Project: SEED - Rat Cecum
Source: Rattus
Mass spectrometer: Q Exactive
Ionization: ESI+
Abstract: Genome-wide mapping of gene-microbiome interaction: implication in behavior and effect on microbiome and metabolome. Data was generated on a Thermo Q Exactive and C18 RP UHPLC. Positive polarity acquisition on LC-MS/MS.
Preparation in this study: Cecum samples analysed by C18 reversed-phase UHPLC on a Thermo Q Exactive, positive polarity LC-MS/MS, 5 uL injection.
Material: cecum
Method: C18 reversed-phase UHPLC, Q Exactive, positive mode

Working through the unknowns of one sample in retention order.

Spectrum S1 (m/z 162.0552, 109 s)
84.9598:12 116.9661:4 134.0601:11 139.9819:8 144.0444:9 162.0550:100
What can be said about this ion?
Best ion formula, uncertain: C9H8NO2+.

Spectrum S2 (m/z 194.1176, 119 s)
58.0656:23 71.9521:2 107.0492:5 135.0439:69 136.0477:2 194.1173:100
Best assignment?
Tentatively (4-carboxyphenyl)methyl-trimethylazanium, C[N+](C)(C)Cc1ccc(C(=O)O)cc1 (C11H16NO2, [M]+).
Structure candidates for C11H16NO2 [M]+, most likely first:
  58% (4-carboxyphenyl)methyl-trimethylazanium, C[N+](C)(C)Cc1ccc(C(=O)O)cc1
  6% (3-carboxyphenyl)methyl-trimethylazanium, C[N+](C)(C)Cc1cccc(C(=O)O)c1
  36% something else
Assigned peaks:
  194.1173 C11H16NO2+ precursor
  135.0439 C8H7O2+
  107.0492 C7H7O+
  58.0656 C3H8N+

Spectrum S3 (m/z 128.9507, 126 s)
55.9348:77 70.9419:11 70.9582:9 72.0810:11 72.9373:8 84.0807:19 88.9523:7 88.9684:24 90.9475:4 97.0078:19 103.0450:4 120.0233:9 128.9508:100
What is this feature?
Likely inorganic or metal-containing ion.

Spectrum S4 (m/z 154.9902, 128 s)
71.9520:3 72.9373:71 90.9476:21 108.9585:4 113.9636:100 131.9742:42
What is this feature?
Likely inorganic or metal-containing ion.

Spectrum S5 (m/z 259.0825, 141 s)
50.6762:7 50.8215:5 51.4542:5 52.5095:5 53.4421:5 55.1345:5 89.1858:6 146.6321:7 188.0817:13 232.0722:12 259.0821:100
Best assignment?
The ion is C12H11N4O3+. This scan alone may not settle the call.

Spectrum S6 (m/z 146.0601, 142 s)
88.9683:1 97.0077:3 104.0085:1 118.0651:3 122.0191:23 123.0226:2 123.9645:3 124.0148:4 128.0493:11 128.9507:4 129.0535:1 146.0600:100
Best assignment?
The ion is C9H8NO+.

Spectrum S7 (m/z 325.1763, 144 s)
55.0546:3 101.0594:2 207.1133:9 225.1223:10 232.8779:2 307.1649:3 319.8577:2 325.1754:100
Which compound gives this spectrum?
Best ion formula, uncertain: C16H25N2O5+.
Assigned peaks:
  325.1754 C16H25N2O5+ precursor
  307.1649 C16H23N2O4+
  225.1223 C11H17N2O3+
  207.1133 C11H15N2O2+
  101.0594 C5H9O2+
  55.0546 C4H7+

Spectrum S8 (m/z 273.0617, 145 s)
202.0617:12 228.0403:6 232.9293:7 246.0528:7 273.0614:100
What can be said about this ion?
Best ion formula, uncertain: C12H9N4O4+. This scan alone may not settle the call.
Structure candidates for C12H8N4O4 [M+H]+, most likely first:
  10% 5-methyl-[1,3]benzodioxolo[5,6-g]pteridine-7,9-dione, Cn1c2nc(=O)[nH]c(=O)c-2nc2cc3c(cc21)OCO3
  90% something else
Assigned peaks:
  273.0614 C12H9N4O4+ precursor
  228.0403 C11H6N3O3+
  202.0617 C10H8N3O2+
